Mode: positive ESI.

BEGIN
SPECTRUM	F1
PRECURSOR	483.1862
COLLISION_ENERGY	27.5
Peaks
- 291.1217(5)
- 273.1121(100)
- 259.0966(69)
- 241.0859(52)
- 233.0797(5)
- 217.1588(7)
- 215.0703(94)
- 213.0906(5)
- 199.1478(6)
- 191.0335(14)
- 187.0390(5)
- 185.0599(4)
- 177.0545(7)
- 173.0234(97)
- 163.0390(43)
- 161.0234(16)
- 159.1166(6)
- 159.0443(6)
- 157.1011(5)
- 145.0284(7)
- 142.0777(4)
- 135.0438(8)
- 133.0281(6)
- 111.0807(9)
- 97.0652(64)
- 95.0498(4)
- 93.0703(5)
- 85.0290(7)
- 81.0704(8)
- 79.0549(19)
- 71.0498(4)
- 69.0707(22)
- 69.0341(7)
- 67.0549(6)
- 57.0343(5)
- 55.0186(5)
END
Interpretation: C23H31O11+; most likely C23H30O11 as [M+H]+. No structure assigned. (p = 0.75).
Peaks: 273.1121 = C16H17O4+ | 259.0966 = C15H15O4+ | 241.0859 = C15H13O3+ | 217.1588 = C15H21O+ | 215.0703 = C13H11O3+ | 213.0906 = C14H13O2+ | 199.1478 = C15H19+ | 191.0335 = C10H7O4+ | 187.0390 = C11H7O3+ | 185.0599 = C12H9O2+ | 177.0545 = C10H9O3+ | 163.0390 = C9H7O3+ | 161.0234 = C9H5O3+ | 159.1166 = C12H15+ | 159.0443 = C10H7O2+ | 157.1011 = C12H13+ | 145.0284 = C9H5O2+ | 135.0438 = C8H7O2+ | 133.0281 = C8H5O2+ | 111.0807 = C7H11O+ | 97.0652 = C6H9O+ | 95.0498 = C6H7O+ | 93.0703 = C7H9+ | 85.0290 = C4H5O2+ | 81.0704 = C6H9+ | 79.0549 = C6H7+ | 71.0498 = C4H7O+ | 69.0707 = C5H9+ | 69.0341 = C4H5O+ | 67.0549 = C5H7+ | 57.0343 = C3H5O+ | 55.0186 = C3H3O+

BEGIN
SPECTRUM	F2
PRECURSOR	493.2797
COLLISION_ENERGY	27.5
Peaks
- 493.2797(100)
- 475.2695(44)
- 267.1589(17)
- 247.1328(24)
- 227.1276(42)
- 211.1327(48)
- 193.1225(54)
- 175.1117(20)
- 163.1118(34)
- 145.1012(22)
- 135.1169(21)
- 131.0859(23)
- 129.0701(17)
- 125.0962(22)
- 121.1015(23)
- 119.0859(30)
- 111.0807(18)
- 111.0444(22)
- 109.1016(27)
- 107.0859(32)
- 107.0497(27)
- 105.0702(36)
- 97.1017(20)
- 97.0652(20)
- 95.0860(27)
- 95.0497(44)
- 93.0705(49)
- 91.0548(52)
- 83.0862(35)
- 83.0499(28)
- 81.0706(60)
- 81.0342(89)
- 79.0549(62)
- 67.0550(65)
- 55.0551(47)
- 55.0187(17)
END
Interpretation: Best ion formula, uncertain: C27H41O8+. (p = 0.81).
Peaks: 493.2797 = C27H41O8+ (precursor) | 475.2695 = C27H39O7+ | 267.1589 = C15H23O4+ | 247.1328 = C15H19O3+ | 227.1276 = C12H19O4+ | 211.1327 = C12H19O3+ | 193.1225 = C12H17O2+ | 175.1117 = C12H15O+ | 163.1118 = C11H15O+ | 145.1012 = C11H13+ | 135.1169 = C10H15+ | 131.0859 = C10H11+ | 129.0701 = C10H9+ | 125.0962 = C8H13O+ | 121.1015 = C9H13+ | 119.0859 = C9H11+ | 111.0807 = C7H11O+ | 111.0444 = C6H7O2+ | 109.1016 = C8H13+ | 107.0859 = C8H11+ | 107.0497 = C7H7O+ | 105.0702 = C8H9+ | 97.1017 = C7H13+ | 97.0652 = C6H9O+ | 95.0860 = C7H11+ | 95.0497 = C6H7O+ | 93.0705 = C7H9+ | 91.0548 = C7H7+ | 83.0862 = C6H11+ | 83.0499 = C5H7O+ | 81.0706 = C6H9+ | 81.0342 = C5H5O+ | 79.0549 = C6H7+ | 67.0550 = C5H7+ | 55.0551 = C4H7+ | 55.0187 = C3H3O+

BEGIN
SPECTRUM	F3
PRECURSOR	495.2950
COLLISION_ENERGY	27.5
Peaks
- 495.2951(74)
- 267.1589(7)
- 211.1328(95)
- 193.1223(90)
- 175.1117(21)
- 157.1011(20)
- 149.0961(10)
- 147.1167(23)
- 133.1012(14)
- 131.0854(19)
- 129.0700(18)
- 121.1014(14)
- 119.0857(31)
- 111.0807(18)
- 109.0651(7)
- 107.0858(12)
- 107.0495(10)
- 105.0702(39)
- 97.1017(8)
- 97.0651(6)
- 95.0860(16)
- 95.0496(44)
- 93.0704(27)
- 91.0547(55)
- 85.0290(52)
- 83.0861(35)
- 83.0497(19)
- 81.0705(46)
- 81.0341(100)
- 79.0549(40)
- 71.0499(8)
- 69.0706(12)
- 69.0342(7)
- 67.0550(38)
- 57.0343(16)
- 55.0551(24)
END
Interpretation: Best ion formula, uncertain: C27H43O8+. (p = 0.83).
Peaks: 495.2951 = C27H43O8+ (precursor) | 267.1589 = C15H23O4+ | 211.1328 = C12H19O3+ | 193.1223 = C12H17O2+ | 175.1117 = C12H15O+ | 157.1011 = C12H13+ | 149.0961 = C10H13O+ | 147.1167 = C11H15+ | 133.1012 = C10H13+ | 131.0854 = C10H11+ | 129.0700 = C10H9+ | 121.1014 = C9H13+ | 119.0857 = C9H11+ | 111.0807 = C7H11O+ | 109.0651 = C7H9O+ | 107.0858 = C8H11+ | 107.0495 = C7H7O+ | 105.0702 = C8H9+ | 97.1017 = C7H13+ | 97.0651 = C6H9O+ | 95.0860 = C7H11+ | 95.0496 = C6H7O+ | 93.0704 = C7H9+ | 91.0547 = C7H7+ | 85.0290 = C4H5O2+ | 83.0861 = C6H11+ | 83.0497 = C5H7O+ | 81.0705 = C6H9+ | 81.0341 = C5H5O+ | 79.0549 = C6H7+ | 71.0499 = C4H7O+ | 69.0706 = C5H9+ | 69.0342 = C4H5O+ | 67.0550 = C5H7+ | 57.0343 = C3H5O+ | 55.0551 = C4H7+

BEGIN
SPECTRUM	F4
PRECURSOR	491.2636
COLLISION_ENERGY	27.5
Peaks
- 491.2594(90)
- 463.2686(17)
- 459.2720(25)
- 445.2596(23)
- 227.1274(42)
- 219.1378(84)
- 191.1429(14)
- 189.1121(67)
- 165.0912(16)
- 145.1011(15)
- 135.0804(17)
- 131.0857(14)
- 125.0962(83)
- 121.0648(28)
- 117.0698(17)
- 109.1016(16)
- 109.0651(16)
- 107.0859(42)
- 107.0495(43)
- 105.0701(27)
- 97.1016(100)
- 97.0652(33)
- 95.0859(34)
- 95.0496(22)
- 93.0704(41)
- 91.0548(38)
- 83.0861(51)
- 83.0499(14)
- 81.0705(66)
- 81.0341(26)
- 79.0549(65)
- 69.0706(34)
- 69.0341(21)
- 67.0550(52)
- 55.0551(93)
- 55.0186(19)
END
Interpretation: Precursor loses CO to 463.2686, CH2O2 to 445.2596. By mass alone: 165.0912 C10H13O2+, 145.1011 C11H13+, 135.0804 C9H11O+, 131.0857 C10H11+, 125.0962 C8H13O+, 121.0648 C8H9O+, 117.0698 C9H9+, 109.1016 C8H13+, 109.0651 C7H9O+, 107.0859 C8H11+, 107.0495 C7H7O+, 105.0701 C8H9+, 97.1016 C7H13+, 97.0652 C6H9O+, 95.0859 C7H11+, 95.0496 C6H7O+, 93.0704 C7H9+, 91.0548 C7H7+. Commonly read as 91.0548 (benzyl or tropylium), though other structures fit. No formula scored well. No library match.

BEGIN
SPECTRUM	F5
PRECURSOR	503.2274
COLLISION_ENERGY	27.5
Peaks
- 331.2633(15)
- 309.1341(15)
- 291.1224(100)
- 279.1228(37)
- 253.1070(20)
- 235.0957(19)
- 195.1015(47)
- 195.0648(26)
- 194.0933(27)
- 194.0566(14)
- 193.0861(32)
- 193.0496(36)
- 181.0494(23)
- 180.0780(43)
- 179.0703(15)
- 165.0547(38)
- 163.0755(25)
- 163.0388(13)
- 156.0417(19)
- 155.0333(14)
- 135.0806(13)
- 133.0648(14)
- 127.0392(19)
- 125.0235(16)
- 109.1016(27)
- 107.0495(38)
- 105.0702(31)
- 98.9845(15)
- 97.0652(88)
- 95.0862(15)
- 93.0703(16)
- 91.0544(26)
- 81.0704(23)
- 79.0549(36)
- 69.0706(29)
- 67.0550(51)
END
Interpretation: Best ion formula, uncertain: C27H35O9+. (p = 0.76).
Peaks: 309.1341 = C16H21O6+ | 291.1224 = C16H19O5+ | 279.1228 = C15H19O5+ | 253.1070 = C13H17O5+ | 235.0957 = C13H15O4+ | 195.1015 = C11H15O3+ | 195.0648 = C10H11O4+ | 194.0933 = C11H14O3+• | 194.0566 = C10H10O4+• | 193.0861 = C11H13O3+ | 193.0496 = C10H9O4+ | 181.0494 = C9H9O4+ | 180.0780 = C10H12O3+• | 179.0703 = C10H11O3+ | 165.0547 = C9H9O3+ | 163.0755 = C10H11O2+ | 163.0388 = C9H7O3+ | 156.0417 = C7H8O4+• | 155.0333 = C7H7O4+ | 135.0806 = C9H11O+ | 133.0648 = C9H9O+ | 127.0392 = C6H7O3+ | 125.0235 = C6H5O3+ | 109.1016 = C8H13+ | 107.0495 = C7H7O+ | 105.0702 = C8H9+ | 97.0652 = C6H9O+ | 95.0862 = C7H11+ | 93.0703 = C7H9+ | 91.0544 = C7H7+ | 81.0704 = C6H9+ | 79.0549 = C6H7+ | 69.0706 = C5H9+ | 67.0550 = C5H7+

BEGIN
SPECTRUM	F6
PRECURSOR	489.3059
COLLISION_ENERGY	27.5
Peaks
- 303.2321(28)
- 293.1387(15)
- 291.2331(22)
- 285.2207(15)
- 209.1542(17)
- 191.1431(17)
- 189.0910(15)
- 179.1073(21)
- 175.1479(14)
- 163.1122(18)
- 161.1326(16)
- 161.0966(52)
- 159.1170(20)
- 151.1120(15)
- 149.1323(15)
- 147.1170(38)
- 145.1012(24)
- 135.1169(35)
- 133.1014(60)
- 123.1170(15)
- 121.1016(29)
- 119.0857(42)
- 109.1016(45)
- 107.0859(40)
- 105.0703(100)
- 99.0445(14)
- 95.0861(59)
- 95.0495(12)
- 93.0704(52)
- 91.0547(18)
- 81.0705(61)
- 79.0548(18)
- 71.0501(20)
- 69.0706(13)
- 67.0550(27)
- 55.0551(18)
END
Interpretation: Best ion formula, uncertain: C25H45O9+. (p = 0.57).
Peaks: 291.2331 = C19H31O2+ | 209.1542 = C13H21O2+ | 191.1431 = C13H19O+ | 189.0910 = C12H13O2+ | 179.1073 = C11H15O2+ | 175.1479 = C13H19+ | 163.1122 = C11H15O+ | 161.1326 = C12H17+ | 161.0966 = C11H13O+ | 159.1170 = C12H15+ | 151.1120 = C10H15O+ | 149.1323 = C11H17+ | 147.1170 = C11H15+ | 145.1012 = C11H13+ | 135.1169 = C10H15+ | 133.1014 = C10H13+ | 123.1170 = C9H15+ | 121.1016 = C9H13+ | 119.0857 = C9H11+ | 109.1016 = C8H13+ | 107.0859 = C8H11+ | 105.0703 = C8H9+ | 99.0445 = C5H7O2+ | 95.0861 = C7H11+ | 95.0495 = C6H7O+ | 93.0704 = C7H9+ | 91.0547 = C7H7+ | 81.0705 = C6H9+ | 79.0548 = C6H7+ | 71.0501 = C4H7O+ | 69.0706 = C5H9+ | 67.0550 = C5H7+ | 55.0551 = C4H7+

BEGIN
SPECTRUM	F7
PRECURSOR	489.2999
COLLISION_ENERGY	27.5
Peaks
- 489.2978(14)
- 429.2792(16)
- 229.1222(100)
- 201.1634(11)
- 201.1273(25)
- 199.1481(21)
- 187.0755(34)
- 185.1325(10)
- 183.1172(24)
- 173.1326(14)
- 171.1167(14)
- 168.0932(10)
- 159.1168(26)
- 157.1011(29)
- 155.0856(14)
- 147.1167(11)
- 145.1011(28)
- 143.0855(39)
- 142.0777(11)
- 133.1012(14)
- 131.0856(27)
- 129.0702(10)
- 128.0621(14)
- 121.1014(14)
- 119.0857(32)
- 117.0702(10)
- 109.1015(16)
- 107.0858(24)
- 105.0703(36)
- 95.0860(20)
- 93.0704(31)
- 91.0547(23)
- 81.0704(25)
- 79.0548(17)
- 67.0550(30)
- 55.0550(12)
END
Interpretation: Best ion formula, uncertain: C32H41O4+. (p = 0.59).
Peaks: 489.2978 = C32H41O4+ (precursor) | 429.2792 = C30H37O2+ | 229.1222 = C15H17O2+ | 201.1634 = C15H21+ | 201.1273 = C14H17O+ | 199.1481 = C15H19+ | 187.0755 = C12H11O2+ | 185.1325 = C14H17+ | 183.1172 = C14H15+ | 173.1326 = C13H17+ | 171.1167 = C13H15+ | 168.0932 = C13H12+• | 159.1168 = C12H15+ | 157.1011 = C12H13+ | 155.0856 = C12H11+ | 147.1167 = C11H15+ | 145.1011 = C11H13+ | 143.0855 = C11H11+ | 142.0777 = C11H10+• | 133.1012 = C10H13+ | 131.0856 = C10H11+ | 129.0702 = C10H9+ | 128.0621 = C10H8+• | 121.1014 = C9H13+ | 119.0857 = C9H11+ | 117.0702 = C9H9+ | 109.1015 = C8H13+ | 107.0858 = C8H11+ | 105.0703 = C8H9+ | 95.0860 = C7H11+ | 93.0704 = C7H9+ | 91.0547 = C7H7+ | 81.0704 = C6H9+ | 79.0548 = C6H7+ | 67.0550 = C5H7+ | 55.0550 = C4H7+

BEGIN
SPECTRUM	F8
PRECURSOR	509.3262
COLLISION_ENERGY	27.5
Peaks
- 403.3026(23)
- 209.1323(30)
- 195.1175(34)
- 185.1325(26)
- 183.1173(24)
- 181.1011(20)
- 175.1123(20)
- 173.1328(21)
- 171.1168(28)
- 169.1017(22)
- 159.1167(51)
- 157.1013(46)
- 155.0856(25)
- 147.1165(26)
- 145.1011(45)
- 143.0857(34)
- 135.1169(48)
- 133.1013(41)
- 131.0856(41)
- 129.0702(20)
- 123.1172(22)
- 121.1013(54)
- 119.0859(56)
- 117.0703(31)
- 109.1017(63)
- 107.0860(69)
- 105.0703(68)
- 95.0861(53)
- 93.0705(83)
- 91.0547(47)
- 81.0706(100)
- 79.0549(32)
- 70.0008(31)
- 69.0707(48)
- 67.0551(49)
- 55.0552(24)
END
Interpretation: Best ion formula, uncertain: C32H45O5+. (p = 0.76).
Peaks: 209.1323 = C16H17+ | 195.1175 = C15H15+ | 185.1325 = C14H17+ | 183.1173 = C14H15+ | 181.1011 = C14H13+ | 175.1123 = C12H15O+ | 173.1328 = C13H17+ | 171.1168 = C13H15+ | 169.1017 = C13H13+ | 159.1167 = C12H15+ | 157.1013 = C12H13+ | 155.0856 = C12H11+ | 147.1165 = C11H15+ | 145.1011 = C11H13+ | 143.0857 = C11H11+ | 135.1169 = C10H15+ | 133.1013 = C10H13+ | 131.0856 = C10H11+ | 129.0702 = C10H9+ | 123.1172 = C9H15+ | 121.1013 = C9H13+ | 119.0859 = C9H11+ | 117.0703 = C9H9+ | 109.1017 = C8H13+ | 107.0860 = C8H11+ | 105.0703 = C8H9+ | 95.0861 = C7H11+ | 93.0705 = C7H9+ | 91.0547 = C7H7+ | 81.0706 = C6H9+ | 79.0549 = C6H7+ | 69.0707 = C5H9+ | 67.0551 = C5H7+ | 55.0552 = C4H7+

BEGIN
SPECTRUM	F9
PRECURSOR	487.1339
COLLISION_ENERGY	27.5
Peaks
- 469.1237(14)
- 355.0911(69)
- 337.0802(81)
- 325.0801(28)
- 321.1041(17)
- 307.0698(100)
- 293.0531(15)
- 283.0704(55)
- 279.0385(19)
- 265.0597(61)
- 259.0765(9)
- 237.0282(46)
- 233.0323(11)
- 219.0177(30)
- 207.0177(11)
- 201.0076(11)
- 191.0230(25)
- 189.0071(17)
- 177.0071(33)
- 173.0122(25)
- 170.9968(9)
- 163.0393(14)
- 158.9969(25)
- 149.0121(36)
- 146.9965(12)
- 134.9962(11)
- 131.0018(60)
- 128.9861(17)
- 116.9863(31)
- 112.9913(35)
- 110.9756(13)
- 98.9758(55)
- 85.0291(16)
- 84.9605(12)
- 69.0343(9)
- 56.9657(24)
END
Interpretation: Precursor loses H2O to 469.1237, C5H8O4 to 355.0911, C6H12O6 to 307.0698. No formula scored well. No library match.

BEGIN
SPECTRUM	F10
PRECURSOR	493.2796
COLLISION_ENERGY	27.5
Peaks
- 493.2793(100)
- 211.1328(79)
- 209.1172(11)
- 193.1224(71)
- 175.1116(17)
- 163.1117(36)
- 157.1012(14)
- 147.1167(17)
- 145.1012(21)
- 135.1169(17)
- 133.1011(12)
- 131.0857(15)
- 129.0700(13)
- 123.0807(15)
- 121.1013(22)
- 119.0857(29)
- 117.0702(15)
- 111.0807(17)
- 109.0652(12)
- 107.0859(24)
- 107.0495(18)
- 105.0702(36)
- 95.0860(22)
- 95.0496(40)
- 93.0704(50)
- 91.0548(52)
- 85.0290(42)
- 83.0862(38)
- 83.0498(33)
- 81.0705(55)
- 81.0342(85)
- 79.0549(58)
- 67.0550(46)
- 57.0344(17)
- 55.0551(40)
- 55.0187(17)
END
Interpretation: Best ion formula, uncertain: C27H41O8+. (p = 0.81).
Peaks: 493.2793 = C27H41O8+ (precursor) | 211.1328 = C12H19O3+ | 209.1172 = C12H17O3+ | 193.1224 = C12H17O2+ | 175.1116 = C12H15O+ | 163.1117 = C11H15O+ | 157.1012 = C12H13+ | 147.1167 = C11H15+ | 145.1012 = C11H13+ | 135.1169 = C10H15+ | 133.1011 = C10H13+ | 131.0857 = C10H11+ | 129.0700 = C10H9+ | 123.0807 = C8H11O+ | 121.1013 = C9H13+ | 119.0857 = C9H11+ | 117.0702 = C9H9+ | 111.0807 = C7H11O+ | 109.0652 = C7H9O+ | 107.0859 = C8H11+ | 107.0495 = C7H7O+ | 105.0702 = C8H9+ | 95.0860 = C7H11+ | 95.0496 = C6H7O+ | 93.0704 = C7H9+ | 91.0548 = C7H7+ | 85.0290 = C4H5O2+ | 83.0862 = C6H11+ | 83.0498 = C5H7O+ | 81.0705 = C6H9+ | 81.0342 = C5H5O+ | 79.0549 = C6H7+ | 67.0550 = C5H7+ | 57.0344 = C3H5O+ | 55.0551 = C4H7+ | 55.0187 = C3H3O+

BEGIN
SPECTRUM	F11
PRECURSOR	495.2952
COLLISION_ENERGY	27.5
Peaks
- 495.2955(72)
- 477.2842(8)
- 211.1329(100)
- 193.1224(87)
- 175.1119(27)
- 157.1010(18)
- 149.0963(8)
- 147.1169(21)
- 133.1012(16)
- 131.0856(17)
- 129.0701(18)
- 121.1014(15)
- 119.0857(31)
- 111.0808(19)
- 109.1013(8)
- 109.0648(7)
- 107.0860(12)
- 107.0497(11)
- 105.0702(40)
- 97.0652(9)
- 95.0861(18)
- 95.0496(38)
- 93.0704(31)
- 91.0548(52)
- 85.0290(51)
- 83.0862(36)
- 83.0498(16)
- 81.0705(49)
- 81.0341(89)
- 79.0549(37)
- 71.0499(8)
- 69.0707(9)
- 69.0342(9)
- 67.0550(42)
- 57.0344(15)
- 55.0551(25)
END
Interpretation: Best ion formula, uncertain: C27H43O8+. (p = 0.83).
Peaks: 495.2955 = C27H43O8+ (precursor) | 477.2842 = C27H41O7+ | 211.1329 = C12H19O3+ | 193.1224 = C12H17O2+ | 175.1119 = C12H15O+ | 157.1010 = C12H13+ | 149.0963 = C10H13O+ | 147.1169 = C11H15+ | 133.1012 = C10H13+ | 131.0856 = C10H11+ | 129.0701 = C10H9+ | 121.1014 = C9H13+ | 119.0857 = C9H11+ | 111.0808 = C7H11O+ | 109.1013 = C8H13+ | 109.0648 = C7H9O+ | 107.0860 = C8H11+ | 107.0497 = C7H7O+ | 105.0702 = C8H9+ | 97.0652 = C6H9O+ | 95.0861 = C7H11+ | 95.0496 = C6H7O+ | 93.0704 = C7H9+ | 91.0548 = C7H7+ | 85.0290 = C4H5O2+ | 83.0862 = C6H11+ | 83.0498 = C5H7O+ | 81.0705 = C6H9+ | 81.0341 = C5H5O+ | 79.0549 = C6H7+ | 71.0499 = C4H7O+ | 69.0707 = C5H9+ | 69.0342 = C4H5O+ | 67.0550 = C5H7+ | 57.0344 = C3H5O+ | 55.0551 = C4H7+

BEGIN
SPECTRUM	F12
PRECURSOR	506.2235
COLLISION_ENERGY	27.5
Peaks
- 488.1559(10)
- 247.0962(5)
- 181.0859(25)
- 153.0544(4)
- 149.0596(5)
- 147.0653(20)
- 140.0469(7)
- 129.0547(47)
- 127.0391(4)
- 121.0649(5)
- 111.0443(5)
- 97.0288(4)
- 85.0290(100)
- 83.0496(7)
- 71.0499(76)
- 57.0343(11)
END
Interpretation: Tentatively C=CCc1cc(OC)c(O)c(OC2OC(COC3OC(C)C(O)C(O)C3O)C(O)C(O)C2O)c1 or a related isomer (C22H32O12, [M+NH4]+). Likely class: Organooxygen compounds. (p = 0.51).
Structure candidates for C22H32O12 [M+NH4]+, most likely first: C=CCc1cc(OC)c(O)c(OC2OC(COC3OC(C)C(O)C(O)C3O)C(O)C(O)C2O)c1, p=32% | COc1cc(C=CCO)ccc1OC1OC(COC2OC(C)C(O)C(O)C2O)C(O)C(O)C1O, p=3% | something else, p=65%
Peaks: 247.0962 = C14H15O4+ | 181.0859 = C10H13O3+ | 153.0544 = C8H9O3+ | 149.0596 = C9H9O2+ | 147.0653 = C6H11O4+ | 129.0547 = C6H9O3+ | 127.0391 = C6H7O3+ | 121.0649 = C8H9O+ | 111.0443 = C6H7O2+ | 97.0288 = C5H5O2+ | 85.0290 = C4H5O2+ | 83.0496 = C5H7O+ | 71.0499 = C4H7O+ | 57.0343 = C3H5O+

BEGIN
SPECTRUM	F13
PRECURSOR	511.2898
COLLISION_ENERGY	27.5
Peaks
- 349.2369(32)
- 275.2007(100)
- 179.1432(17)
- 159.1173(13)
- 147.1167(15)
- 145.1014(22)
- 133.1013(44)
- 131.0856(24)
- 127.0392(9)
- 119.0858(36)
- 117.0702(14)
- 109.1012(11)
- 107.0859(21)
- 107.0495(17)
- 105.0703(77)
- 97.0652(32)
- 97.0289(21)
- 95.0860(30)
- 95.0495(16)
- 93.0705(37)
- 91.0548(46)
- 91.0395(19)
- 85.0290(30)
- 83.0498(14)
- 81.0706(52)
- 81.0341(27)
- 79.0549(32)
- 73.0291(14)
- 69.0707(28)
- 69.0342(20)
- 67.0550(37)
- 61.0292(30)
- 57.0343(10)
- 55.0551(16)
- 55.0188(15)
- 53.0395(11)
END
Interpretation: Best ion formula, uncertain: C27H43O9+. (p = 0.81).
Peaks: 349.2369 = C21H33O4+ | 275.2007 = C18H27O2+ | 179.1432 = C12H19O+ | 159.1173 = C12H15+ | 147.1167 = C11H15+ | 145.1014 = C11H13+ | 133.1013 = C10H13+ | 131.0856 = C10H11+ | 127.0392 = C6H7O3+ | 119.0858 = C9H11+ | 117.0702 = C9H9+ | 109.1012 = C8H13+ | 107.0859 = C8H11+ | 107.0495 = C7H7O+ | 105.0703 = C8H9+ | 97.0652 = C6H9O+ | 97.0289 = C5H5O2+ | 95.0860 = C7H11+ | 95.0495 = C6H7O+ | 93.0705 = C7H9+ | 91.0548 = C7H7+ | 91.0395 = C3H7O3+ | 85.0290 = C4H5O2+ | 83.0498 = C5H7O+ | 81.0706 = C6H9+ | 81.0341 = C5H5O+ | 79.0549 = C6H7+ | 73.0291 = C3H5O2+ | 69.0707 = C5H9+ | 69.0342 = C4H5O+ | 67.0550 = C5H7+ | 61.0292 = C2H5O2+ | 57.0343 = C3H5O+ | 55.0551 = C4H7+ | 55.0188 = C3H3O+ | 53.0395 = C4H5+

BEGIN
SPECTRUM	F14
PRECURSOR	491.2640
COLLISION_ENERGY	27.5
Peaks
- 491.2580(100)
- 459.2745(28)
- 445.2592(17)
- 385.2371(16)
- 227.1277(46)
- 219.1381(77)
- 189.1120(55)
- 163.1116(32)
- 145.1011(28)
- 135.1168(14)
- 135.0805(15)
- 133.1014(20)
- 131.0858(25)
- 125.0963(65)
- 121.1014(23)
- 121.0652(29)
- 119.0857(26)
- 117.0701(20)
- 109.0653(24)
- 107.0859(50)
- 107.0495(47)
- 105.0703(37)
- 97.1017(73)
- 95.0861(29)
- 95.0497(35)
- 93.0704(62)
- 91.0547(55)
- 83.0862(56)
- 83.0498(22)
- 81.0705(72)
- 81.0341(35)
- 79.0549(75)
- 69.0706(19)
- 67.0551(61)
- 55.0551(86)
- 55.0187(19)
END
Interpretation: Precursor loses CH2O2 to 445.2592. By mass alone: 163.1116 C11H15O+, 145.1011 C11H13+, 135.1168 C10H15+, 135.0805 C9H11O+, 133.1014 C10H13+, 131.0858 C10H11+, 125.0963 C8H13O+, 121.1014 C9H13+, 121.0652 C8H9O+, 119.0857 C9H11+, 117.0701 C9H9+, 109.0653 C7H9O+, 107.0859 C8H11+, 107.0495 C7H7O+, 105.0703 C8H9+, 97.1017 C7H13+, 95.0861 C7H11+, 95.0497 C6H7O+, 93.0704 C7H9+, 91.0547 C7H7+. Commonly read as 91.0547 (benzyl or tropylium), though other structures fit. No formula scored well. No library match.

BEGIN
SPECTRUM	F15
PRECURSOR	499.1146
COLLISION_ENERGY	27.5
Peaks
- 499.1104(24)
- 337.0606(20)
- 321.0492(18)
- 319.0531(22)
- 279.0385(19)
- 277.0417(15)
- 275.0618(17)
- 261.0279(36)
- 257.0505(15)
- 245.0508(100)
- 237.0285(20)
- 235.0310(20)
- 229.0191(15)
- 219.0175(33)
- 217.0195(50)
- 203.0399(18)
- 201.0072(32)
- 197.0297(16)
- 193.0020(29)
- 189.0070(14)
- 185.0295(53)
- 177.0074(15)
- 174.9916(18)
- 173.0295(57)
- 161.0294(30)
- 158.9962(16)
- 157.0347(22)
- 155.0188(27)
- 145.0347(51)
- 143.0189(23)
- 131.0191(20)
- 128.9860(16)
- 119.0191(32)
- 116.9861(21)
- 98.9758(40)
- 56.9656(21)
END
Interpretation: Ranked ion formulas (unconfirmed): C22H24N2NaO8S+, score 0.23. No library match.

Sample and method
Organism listed for the study: Liriodendron chinense
Instrument: Q Exactive
Project: Reference metabolome of Liriodendron chinense, several tissues, redundant spectra removed
